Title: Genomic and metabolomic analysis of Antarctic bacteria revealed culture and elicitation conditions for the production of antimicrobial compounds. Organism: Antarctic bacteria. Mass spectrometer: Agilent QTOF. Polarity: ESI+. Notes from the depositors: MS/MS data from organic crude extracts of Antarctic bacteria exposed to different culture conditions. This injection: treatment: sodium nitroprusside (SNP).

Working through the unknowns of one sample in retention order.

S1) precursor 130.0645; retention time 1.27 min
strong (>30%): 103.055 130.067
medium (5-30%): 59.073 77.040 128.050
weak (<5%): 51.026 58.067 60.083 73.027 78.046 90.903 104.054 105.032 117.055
Ranked ion formulas (unconfirmed): C9H8N+ (53% of fragment height). Assuming C9H8N+: peaks explained: 103.055 C8H7+, 77.040 C6H5+. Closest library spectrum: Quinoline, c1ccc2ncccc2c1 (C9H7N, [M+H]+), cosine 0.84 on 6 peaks; too weak to name it.

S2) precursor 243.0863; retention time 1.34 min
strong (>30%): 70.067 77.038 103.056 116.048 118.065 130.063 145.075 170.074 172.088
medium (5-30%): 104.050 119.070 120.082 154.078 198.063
Likely lumichrome, Cc1cc2nc3[nH]c(=O)[nH]c(=O)c3nc2cc1C (C12H10N4O2, [M+H]+).

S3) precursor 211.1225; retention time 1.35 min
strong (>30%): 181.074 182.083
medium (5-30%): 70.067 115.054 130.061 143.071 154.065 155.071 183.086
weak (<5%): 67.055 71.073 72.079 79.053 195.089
Tentatively 1-propyl-9H-pyrido[3,4-b]indole, CCCc1nccc2c1[nH]c1ccccc12 (C14H14N2, [M+H]+). Confidence 0.63.
Structure candidates for C14H14N2 [M+H]+, most likely first: 1-propyl-9H-pyrido[3,4-b]indole, CCCc1nccc2c1[nH]c1ccccc12, p=0.63; not listed, p=0.37
Assigned peaks: 115.054 C9H7+ (C5H8N2 lost); 154.065 C11H8N+ (C3H7N lost); 181.074 C12H9N2+ (C2H6 lost)

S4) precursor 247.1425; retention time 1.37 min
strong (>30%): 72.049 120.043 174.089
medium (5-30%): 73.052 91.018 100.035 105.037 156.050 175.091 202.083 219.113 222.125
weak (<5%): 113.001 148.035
Best ion formula, uncertain: C14H19N2O2+. A better scan would help confirm this. Much of the strong signal is not assigned to this ion.

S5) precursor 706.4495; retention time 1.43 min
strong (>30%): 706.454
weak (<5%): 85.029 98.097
Best ion formula, uncertain: C39H64NO10+. A better scan would help confirm this. Confidence 0.69.
Structure candidates for C39H63NO10 [M+H]+, most likely first: beta-Chaconine, CC1CCC2C(C)C3C(CC4C5CC=C6CC(OC7OC(CO)C(O)C(O)C7OC7OC(C)C(O)C(O)C7O)CCC6(C)C5CCC43C)N2C1, p=0.26; beta2-Chaconine, CC1CCC2C(C)C3C(CC4C5CC=C6CC(OC7OC(CO)C(OC8OC(C)C(O)C(O)C8O)C(O)C7O)CCC6(C)C5CCC43C)N2C1, p=0.09; not listed, p=0.65
Assigned peaks: 85.029 C4H5O2+; 98.097 C6H12N+; 706.454 C39H64NO10+ (precursor)

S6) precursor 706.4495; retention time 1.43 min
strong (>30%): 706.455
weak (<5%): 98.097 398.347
[M+H]+ of C39H63NO10; probably beta-Chaconine, CC1CCC2C(C)C3C(CC4C5CC=C6CC(OC7OC(CO)C(O)C(O)C7OC7OC(C)C(O)C(O)C7O)CCC6(C)C5CCC43C)N2C1 or a near isomer. Class: Steroids and steroid derivatives. Confidence 0.78.
Structure candidates for C39H63NO10 [M+H]+, most likely first: beta-Chaconine, CC1CCC2C(C)C3C(CC4C5CC=C6CC(OC7OC(CO)C(O)C(O)C7OC7OC(C)C(O)C(O)C7O)CCC6(C)C5CCC43C)N2C1, p=0.18; CC1CCC(C(C)C2(C)CCC3C2=CCC2C3CC=C3CC(OC4OC(CO)C(O)C(O)C4OC4OC(C)C(O)C(O)C4O)CCC32C)NC1, p=0.08; beta2-Chaconine, CC1CCC2C(C)C3C(CC4C5CC=C6CC(OC7OC(CO)C(OC8OC(C)C(O)C(O)C8O)C(O)C7O)CCC6(C)C5CCC43C)N2C1, p=0.06; CC1CCC2C(C)C3C(CC4C5CC=C6CC(OC7OC(COC8OC(C)C(O)C(O)C8O)C(O)C(O)C7O)CCC6(C)C5CCC43C)N2C1 (in silico), p=0.04; not listed, p=0.64
Assigned peaks: 98.097 C6H12N+; 706.455 C39H64NO10+ (precursor)

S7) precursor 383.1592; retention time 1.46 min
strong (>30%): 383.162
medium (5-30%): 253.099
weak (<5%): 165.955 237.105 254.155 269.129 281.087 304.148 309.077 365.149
Losses from the precursor: H2O to 365.149. Ranked ion formulas (unconfirmed): C18H27N2O5S+ (95% of fragment height). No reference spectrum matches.

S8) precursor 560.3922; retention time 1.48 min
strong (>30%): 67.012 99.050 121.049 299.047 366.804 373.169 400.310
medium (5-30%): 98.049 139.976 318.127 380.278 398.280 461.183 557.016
Composition C33H54NO6+; not identified further. A better scan would help confirm this.

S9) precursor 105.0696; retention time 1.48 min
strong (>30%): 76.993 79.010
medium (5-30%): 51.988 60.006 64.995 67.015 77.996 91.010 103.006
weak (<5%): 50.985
Composition C8H9+; not identified further. A better scan would help confirm this. Much of the strong signal is not assigned to this ion.

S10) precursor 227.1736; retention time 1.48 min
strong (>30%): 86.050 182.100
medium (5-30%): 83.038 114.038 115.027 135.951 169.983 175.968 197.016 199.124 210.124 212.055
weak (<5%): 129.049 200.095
Best ion formula, uncertain: C12H23N2O2+. A better scan would help confirm this. Much of the strong signal is not assigned to this ion.

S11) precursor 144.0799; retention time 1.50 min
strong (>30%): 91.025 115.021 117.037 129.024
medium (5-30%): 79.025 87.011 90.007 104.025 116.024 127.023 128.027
Best ion formula, uncertain: C10H10N+. A better scan would help confirm this.

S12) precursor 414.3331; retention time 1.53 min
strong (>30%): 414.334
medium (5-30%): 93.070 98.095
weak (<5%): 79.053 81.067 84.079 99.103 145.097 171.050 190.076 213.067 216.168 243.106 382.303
Best ion formula, uncertain: C27H44NO2+. A better scan would help confirm this. Confidence 0.84.
Structure candidates for C27H43NO2 [M+H]+, most likely first: Veralkamine, CC1CCC(C(C)C2(C)C3=CCC4C(CC=C5CC(O)CCC54C)C3CC2O)NC1, p=0.14; Petiline, CC1CCC(C(C)C2CCC3C4CC(=O)C5CC(O)CCC5(C)C4CCC23C)=NC1, p=0.04; not listed, p=0.82
Assigned peaks: 79.053 C6H7+; 93.070 C7H9+; 98.095 C6H12N+; 414.334 C27H44NO2+ (precursor)

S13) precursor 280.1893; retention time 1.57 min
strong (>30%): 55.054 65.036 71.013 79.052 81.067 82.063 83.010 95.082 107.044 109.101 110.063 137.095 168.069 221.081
Likely formula C16H25NO3 ([M+H]+, ion C16H26NO3+). Much of the strong signal is not assigned to this ion.

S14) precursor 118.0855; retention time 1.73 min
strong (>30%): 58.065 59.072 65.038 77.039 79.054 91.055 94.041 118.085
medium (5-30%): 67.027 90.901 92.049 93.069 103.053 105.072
Composition C5H12NO2+; not identified further. Much of the strong signal is not assigned to this ion.

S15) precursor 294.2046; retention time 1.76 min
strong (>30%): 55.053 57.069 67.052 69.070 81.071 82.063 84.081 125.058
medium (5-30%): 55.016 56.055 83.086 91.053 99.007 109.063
Best ion formula, uncertain: C17H28NO3+. Confidence 0.82.
Assigned peaks: 55.016 C3H3O+; 55.053 C4H7+; 57.069 C4H9+; 69.070 C5H9+; 81.071 C6H9+; 83.086 C6H11+; 84.081 C5H10N+; 91.053 C7H7+; 99.007 C4H3O3+; 109.063 C7H9O+; 125.058 C7H9O2+

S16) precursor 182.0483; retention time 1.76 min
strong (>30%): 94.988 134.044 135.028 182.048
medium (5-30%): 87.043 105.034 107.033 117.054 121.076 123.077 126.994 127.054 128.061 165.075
Tentatively 6-Methylthioguanine, CSc1nc(N)nc2[nH]cnc12 (C6H7N5S, [M+H]+). Much of the strong signal is not assigned to this ion.

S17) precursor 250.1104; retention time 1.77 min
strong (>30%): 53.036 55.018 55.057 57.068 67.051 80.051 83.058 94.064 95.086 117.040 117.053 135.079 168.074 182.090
Composition C11H16N5S+; not identified further. A better scan would help confirm this. Much of the strong signal is not assigned to this ion.

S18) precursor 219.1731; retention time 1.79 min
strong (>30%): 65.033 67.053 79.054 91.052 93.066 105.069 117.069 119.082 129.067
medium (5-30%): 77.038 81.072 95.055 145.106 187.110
Composition C15H23O+; not identified further. Much of the strong signal is not assigned to this ion.

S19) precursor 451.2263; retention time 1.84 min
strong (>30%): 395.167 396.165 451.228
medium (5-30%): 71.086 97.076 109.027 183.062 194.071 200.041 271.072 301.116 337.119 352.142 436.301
Likely formula C22H36O8 ([M+Na]+, ion C22H36NaO8+). Another ion of the same compound would help confirm this. Confidence 0.79.
Assigned peaks: 71.086 C5H11+; 183.062 C7H12NaO4+; 395.167 C18H28NaO8+ (C4H8 lost); 451.228 C22H36NaO8+ (precursor)

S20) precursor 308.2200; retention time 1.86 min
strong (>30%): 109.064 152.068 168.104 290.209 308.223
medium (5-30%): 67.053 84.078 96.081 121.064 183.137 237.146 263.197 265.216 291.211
Best ion formula, uncertain: C18H30NO3+. Confidence 0.88.
Structure candidates for C18H29NO3 [M+H]+, most likely first: O=C(O)CC1(CN2CC3(CCCCC3)CC2=O)CCCCC1, p=0.14; not listed, p=0.86
Assigned peaks: 67.053 C5H7+; 96.081 C6H10N+; 109.064 C7H9O+; 121.064 C8H9O+; 183.137 C11H19O2+; 237.146 C14H21O3+ (C4H9N lost); 265.216 C17H29O2+ (HNCO lost); 290.209 C18H28NO2+ (H2O lost); 308.223 C18H30NO3+ (precursor)

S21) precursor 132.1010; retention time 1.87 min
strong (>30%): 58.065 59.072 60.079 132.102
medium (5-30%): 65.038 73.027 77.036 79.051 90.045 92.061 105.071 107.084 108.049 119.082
Likely formula C6H13NO2 ([M+H]+, ion C6H14NO2+). Confidence 0.83.
Assigned peaks: 58.065 C3H8N+ (C3H6O2 lost); 65.038 C5H5+ (CH9NO2 lost); 73.027 C3H5O2+ (C3H9N lost); 132.102 C6H14NO2+ (precursor)

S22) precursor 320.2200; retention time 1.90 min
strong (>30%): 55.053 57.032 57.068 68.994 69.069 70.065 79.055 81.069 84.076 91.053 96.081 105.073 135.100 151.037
Best ion formula, uncertain: C19H30NO3+. Confidence 0.58.
Assigned peaks: 55.053 C4H7+; 57.032 C3H5O+; 69.069 C5H9+; 70.065 C4H8N+; 79.055 C6H7+; 81.069 C6H9+; 91.053 C7H7+; 96.081 C6H10N+; 135.100 C6H15O3+

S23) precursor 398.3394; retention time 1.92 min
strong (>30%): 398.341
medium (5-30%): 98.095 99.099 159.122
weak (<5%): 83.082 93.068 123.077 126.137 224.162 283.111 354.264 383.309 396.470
Composition C27H44NO+; not identified further. A better scan would help confirm this.

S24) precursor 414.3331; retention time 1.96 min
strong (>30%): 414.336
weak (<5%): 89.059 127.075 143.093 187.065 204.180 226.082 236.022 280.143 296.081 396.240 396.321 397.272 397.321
Best ion formula, uncertain: C27H44NO2+. A better scan would help confirm this.

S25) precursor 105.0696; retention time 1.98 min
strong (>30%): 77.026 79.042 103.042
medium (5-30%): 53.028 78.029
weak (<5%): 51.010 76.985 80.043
Best ion formula, uncertain: C8H9+.

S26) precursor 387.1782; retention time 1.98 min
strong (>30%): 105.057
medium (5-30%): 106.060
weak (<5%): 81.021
Best ion formula, uncertain: C22H27O6+. A better scan would help confirm this. Much of the strong signal is not assigned to this ion.

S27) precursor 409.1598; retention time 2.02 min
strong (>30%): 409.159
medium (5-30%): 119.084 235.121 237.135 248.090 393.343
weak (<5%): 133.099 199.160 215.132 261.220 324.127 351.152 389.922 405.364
Best ion formula, uncertain: C22H26NaO6+. A better scan would help confirm this.

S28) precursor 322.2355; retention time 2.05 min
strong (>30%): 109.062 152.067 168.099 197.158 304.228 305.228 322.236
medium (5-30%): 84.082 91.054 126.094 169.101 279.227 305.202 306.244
Best ion formula, uncertain: C19H32NO3+. A better scan would help confirm this.

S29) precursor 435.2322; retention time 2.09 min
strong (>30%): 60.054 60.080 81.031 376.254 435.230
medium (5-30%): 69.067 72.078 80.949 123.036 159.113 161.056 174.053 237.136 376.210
Low-mass fragments fit 60.080 C3H10N+. No formula scored well. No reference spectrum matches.
